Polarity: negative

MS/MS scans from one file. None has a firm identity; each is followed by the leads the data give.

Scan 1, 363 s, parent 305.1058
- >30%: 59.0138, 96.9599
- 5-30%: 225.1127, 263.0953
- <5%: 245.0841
C13H21O6S-; most likely C13H22O6S as [M-H]-. No structure assigned.
Peaks: 263.0953 = C11H19O5S-; 225.1127 = C12H17O4-; 96.9599 = HO4S-; 59.0138 = C2H3O2-

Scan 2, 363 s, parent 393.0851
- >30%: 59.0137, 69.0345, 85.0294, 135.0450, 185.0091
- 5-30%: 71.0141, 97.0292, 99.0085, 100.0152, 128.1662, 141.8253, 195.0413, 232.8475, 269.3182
Small ions: 99.0085 C4H3O3-, 97.0292 C5H5O2-, 85.0294 C4H5O2-, 71.0141 C3H3O2-, 69.0345 C4H5O-, 59.0137 C2H3O2-. Ranked ion formulas (unconfirmed): C18H18ClN2O6- (score 0.45, explains 69%).

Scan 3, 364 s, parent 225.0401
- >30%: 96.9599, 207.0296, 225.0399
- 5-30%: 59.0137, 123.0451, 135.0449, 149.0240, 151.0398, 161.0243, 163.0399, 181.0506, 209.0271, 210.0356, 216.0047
C10H9O6-; most likely C10H10O6 as [M-H]-. No structure assigned.
Possible structures for C10H10O6 [M-H]- (probability): Cc1c(O)c(CO)c2c(c1O)C(=O)OC2O (in silico), p=0.13; O=C1OC(O)(CO)Cc2cc(O)cc(O)c21 (in silico), p=0.03; other, p=0.84
Peaks: 225.0399 = precursor; 207.0296 = C10H7O5-; 181.0506 = C9H9O4-; 163.0399 = C9H7O3-; 161.0243 = C9H5O3-; 151.0398 = C8H7O3-; 149.0240 = C8H5O3-; 135.0449 = C8H7O2-; 123.0451 = C7H7O2-; 59.0137 = C2H3O2-

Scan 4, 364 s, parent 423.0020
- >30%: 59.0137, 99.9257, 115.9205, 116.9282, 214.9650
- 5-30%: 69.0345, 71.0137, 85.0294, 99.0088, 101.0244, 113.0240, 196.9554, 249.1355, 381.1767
Small ions: 113.0240 C5H5O3-, 101.0244 C4H5O3-, 99.0088 C4H3O3-, 85.0294 C4H5O2-, 71.0137 C3H3O2-, 69.0345 C4H5O-, 59.0137 C2H3O2-. Commonly read as 113.0240 (hexuronic acid or hexose fragment), though other structures fit.

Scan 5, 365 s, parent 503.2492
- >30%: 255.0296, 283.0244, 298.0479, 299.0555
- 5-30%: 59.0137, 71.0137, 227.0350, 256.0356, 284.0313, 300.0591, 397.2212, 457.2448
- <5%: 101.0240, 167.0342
Ion formula probably C24H39O11-. Some main peaks are unassigned, so the spectrum may be mixed.

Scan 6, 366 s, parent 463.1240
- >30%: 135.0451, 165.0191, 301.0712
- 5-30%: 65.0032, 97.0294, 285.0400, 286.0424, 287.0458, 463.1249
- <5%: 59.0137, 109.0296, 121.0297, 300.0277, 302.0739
[M-H]- of C22H24O11; a weak lead is COc1cc(O)c2c(c1)OC(c1ccc(O)c(OC3OC(CO)C(O)C(O)C3O)c1)CC2=O or something close to it. Class: Flavonoids.
Peaks: 463.1249 = precursor; 301.0712 = C16H13O6-; 285.0400 = C15H9O6-; 165.0191 = C8H5O4-; 135.0451 = C8H7O2-; 97.0294 = C5H5O2-; 65.0032 = C4HO-

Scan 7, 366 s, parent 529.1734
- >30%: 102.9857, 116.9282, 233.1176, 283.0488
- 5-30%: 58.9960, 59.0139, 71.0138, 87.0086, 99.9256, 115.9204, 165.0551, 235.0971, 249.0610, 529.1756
Small ions: 87.0086 C3H3O3-, 71.0138 C3H3O2-, 59.0139 C2H3O2-.

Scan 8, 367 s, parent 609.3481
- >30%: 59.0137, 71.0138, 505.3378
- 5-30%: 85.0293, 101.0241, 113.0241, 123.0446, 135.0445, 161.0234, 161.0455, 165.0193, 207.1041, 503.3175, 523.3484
C29H53O13-; most likely C29H54O13 as [M-H]-. No structure assigned.
Peaks: 523.3484 = C26H51O10-; 505.3378 = C26H49O9-; 165.0193 = C8H5O4-; 161.0455 = C6H9O5-; 161.0234 = C9H5O3-; 135.0445 = C8H7O2-; 123.0446 = C7H7O2-; 113.0241 = C5H5O3-; 101.0241 = C4H5O3-; 85.0293 = C4H5O2-; 71.0138 = C3H3O2-; 59.0137 = C2H3O2-

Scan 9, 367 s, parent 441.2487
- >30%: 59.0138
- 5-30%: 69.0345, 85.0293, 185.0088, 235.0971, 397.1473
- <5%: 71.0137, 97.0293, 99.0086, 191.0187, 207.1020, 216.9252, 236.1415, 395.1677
C23H37O8-; most likely C23H38O8 as [M-H]-. No structure assigned.
Peaks: 235.0971 = C13H15O4-; 207.1020 = C12H15O3-; 185.0088 = C7H5O6-; 85.0293 = C4H5O2-; 71.0137 = C3H3O2-; 69.0345 = C4H5O-; 59.0138 = C2H3O2-

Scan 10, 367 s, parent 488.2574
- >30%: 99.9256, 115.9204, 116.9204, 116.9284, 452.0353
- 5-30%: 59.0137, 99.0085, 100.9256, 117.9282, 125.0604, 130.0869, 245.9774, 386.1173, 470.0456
Small ions: 130.0869 C6H12NO2-, 125.0604 C7H9O2-, 99.0085 C4H3O3-, 59.0137 C2H3O2-.

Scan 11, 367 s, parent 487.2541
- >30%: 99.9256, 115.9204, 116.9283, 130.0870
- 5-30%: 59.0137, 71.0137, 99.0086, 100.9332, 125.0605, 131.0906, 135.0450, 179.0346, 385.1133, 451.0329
Ion formula C24H39O10-; adduct and structure open. This ion alone may not settle the call. Some main peaks are unassigned, so the spectrum may be mixed.

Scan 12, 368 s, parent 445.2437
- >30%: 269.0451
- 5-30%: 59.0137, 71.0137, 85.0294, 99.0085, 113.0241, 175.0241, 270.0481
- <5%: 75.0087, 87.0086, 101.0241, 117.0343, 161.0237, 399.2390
Ion formula probably C22H37O9-. Some main peaks are unassigned, so the spectrum may be mixed.

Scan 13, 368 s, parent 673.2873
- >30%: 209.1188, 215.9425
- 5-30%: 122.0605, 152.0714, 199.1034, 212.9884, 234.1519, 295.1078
Small ions: 152.0714 C8H10NO2-, 122.0605 C7H8NO-.

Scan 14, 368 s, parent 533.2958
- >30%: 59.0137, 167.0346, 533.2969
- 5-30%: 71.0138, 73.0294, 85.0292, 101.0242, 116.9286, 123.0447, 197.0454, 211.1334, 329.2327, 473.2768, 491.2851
Ion formula probably C26H45O11-.
Peaks: 533.2969 = precursor; 491.2851 = C24H43O10-; 329.2327 = C18H33O5-; 211.1334 = C12H19O3-; 197.0454 = C9H9O5-; 167.0346 = C8H7O4-; 123.0447 = C7H7O2-; 101.0242 = C4H5O3-; 85.0292 = C4H5O2-; 73.0294 = C3H5O2-; 71.0138 = C3H3O2-; 59.0137 = C2H3O2-

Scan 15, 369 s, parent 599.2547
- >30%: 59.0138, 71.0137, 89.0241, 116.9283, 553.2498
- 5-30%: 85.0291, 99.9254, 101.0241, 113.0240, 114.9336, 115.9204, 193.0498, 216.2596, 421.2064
Ion formula probably C25H43O16-.
Peaks: 553.2498 = C24H41O14-; 421.2064 = C19H33O10-; 193.0498 = C10H9O4-; 113.0240 = C5H5O3-; 101.0241 = C4H5O3-; 89.0241 = C3H5O3-; 85.0291 = C4H5O2-; 71.0137 = C3H3O2-; 59.0138 = C2H3O2-

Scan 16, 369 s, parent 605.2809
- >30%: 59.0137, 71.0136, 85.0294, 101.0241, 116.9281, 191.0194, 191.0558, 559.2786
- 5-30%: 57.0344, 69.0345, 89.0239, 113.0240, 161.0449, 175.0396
Ion formula probably C28H45O14-.
Peaks: 191.0558 = C7H11O6-; 191.0194 = C6H7O7-; 175.0396 = C10H7O3-; 161.0449 = C6H9O5-; 113.0240 = C5H5O3-; 101.0241 = C4H5O3-; 89.0239 = C3H5O3-; 85.0294 = C4H5O2-; 71.0136 = C3H3O2-; 69.0345 = C4H5O-; 59.0137 = C2H3O2-; 57.0344 = C3H5O-

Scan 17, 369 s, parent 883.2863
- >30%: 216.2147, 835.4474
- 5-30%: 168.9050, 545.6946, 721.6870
Ion formula probably C40H51O22-. Some main peaks are unassigned, so the spectrum may be mixed.

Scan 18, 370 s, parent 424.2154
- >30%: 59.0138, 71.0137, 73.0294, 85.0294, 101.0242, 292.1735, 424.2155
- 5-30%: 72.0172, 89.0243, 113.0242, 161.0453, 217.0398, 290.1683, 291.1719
Precursor loses C5H8O4 to 292.1735. Small ions: 161.0453 C6H9O5-, 113.0242 C5H5O3-, 101.0242 C4H5O3-, 89.0243 C3H5O3-, 85.0294 C4H5O2-, 73.0294 C3H5O2-, 71.0137 C3H3O2-, 59.0138 C2H3O2-. Commonly read as 161.0453 (hexose fragment), 113.0242 (hexuronic acid or hexose fragment), 89.0243 (lactate), though other structures fit.

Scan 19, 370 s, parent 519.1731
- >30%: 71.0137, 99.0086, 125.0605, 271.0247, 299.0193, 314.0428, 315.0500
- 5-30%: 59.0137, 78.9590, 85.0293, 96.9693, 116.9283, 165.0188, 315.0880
Small ions: 125.0605 C7H9O2-, 99.0086 C4H3O3-, 85.0293 C4H5O2-, 71.0137 C3H3O2-, 59.0137 C2H3O2-.

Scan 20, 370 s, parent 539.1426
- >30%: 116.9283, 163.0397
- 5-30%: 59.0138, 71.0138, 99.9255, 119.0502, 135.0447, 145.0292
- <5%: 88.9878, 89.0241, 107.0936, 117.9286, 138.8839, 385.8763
Small ions: 71.0138 C3H3O2-, 59.0138 C2H3O2-.

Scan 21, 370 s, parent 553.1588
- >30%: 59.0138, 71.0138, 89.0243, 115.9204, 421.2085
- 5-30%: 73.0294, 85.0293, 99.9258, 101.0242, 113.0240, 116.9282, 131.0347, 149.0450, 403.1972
Small ions: 149.0450 C5H9O5-, 131.0347 C5H7O4-, 113.0240 C5H5O3-, 101.0242 C4H5O3-, 89.0243 C3H5O3-, 85.0293 C4H5O2-, 73.0294 C3H5O2-, 71.0138 C3H3O2-, 59.0138 C2H3O2-. Commonly read as 113.0240 (hexuronic acid or hexose fragment), 89.0243 (lactate), though other structures fit.

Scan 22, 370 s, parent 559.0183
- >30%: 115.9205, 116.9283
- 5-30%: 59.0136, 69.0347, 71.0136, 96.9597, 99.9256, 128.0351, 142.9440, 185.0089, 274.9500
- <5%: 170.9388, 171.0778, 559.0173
Likely inorganic or metal-containing ion.

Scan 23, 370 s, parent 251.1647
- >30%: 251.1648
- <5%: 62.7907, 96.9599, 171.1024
Ion formula probably C15H23O3-.

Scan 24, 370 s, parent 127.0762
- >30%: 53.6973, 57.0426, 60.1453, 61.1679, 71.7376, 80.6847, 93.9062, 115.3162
Ion formula probably C7H11O2-. This ion alone may not settle the call. Some main peaks are unassigned, so the spectrum may be mixed.

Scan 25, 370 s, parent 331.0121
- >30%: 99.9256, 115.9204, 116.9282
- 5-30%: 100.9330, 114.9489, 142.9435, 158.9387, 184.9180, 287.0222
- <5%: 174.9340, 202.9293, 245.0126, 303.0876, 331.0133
Likely inorganic or metal-containing ion.

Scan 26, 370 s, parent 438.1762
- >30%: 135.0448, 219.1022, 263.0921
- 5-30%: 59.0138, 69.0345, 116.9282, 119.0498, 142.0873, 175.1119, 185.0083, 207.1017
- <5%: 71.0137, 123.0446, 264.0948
Ion formula probably C21H28NO9-.
Peaks: 263.0921 = C14H15O5-; 219.1022 = C13H15O3-; 207.1017 = C12H15O3-; 185.0083 = C7H5O6-; 175.1119 = C12H15O-; 142.0873 = C7H12NO2-; 135.0448 = C8H7O2-; 123.0446 = C7H7O2-; 119.0498 = C8H7O-; 71.0137 = C3H3O2-; 69.0345 = C4H5O-; 59.0138 = C2H3O2-

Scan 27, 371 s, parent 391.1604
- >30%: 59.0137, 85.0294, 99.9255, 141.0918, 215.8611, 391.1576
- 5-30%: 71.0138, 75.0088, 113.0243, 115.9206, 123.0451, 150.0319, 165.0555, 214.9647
Small ions: 141.0918 C8H13O2-, 123.0451 C7H7O2-, 113.0243 C5H5O3-, 85.0294 C4H5O2-, 75.0088 C2H3O3-, 71.0138 C3H3O2-, 59.0137 C2H3O2-. Commonly read as 113.0243 (hexuronic acid or hexose fragment), though other structures fit.

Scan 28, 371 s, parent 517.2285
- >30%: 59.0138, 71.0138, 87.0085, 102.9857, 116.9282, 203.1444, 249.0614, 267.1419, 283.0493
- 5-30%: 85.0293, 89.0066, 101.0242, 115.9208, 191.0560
Ion formula probably C24H37O12-.
Peaks: 249.0614 = C9H13O8-; 203.1444 = C14H19O-; 191.0560 = C7H11O6-; 101.0242 = C4H5O3-; 87.0085 = C3H3O3-; 85.0293 = C4H5O2-; 71.0138 = C3H3O2-; 59.0138 = C2H3O2-

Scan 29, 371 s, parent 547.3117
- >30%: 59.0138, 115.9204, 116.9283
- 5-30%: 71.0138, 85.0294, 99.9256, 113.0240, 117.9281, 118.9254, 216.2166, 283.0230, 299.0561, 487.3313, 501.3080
Ion formula probably C27H47O11-.
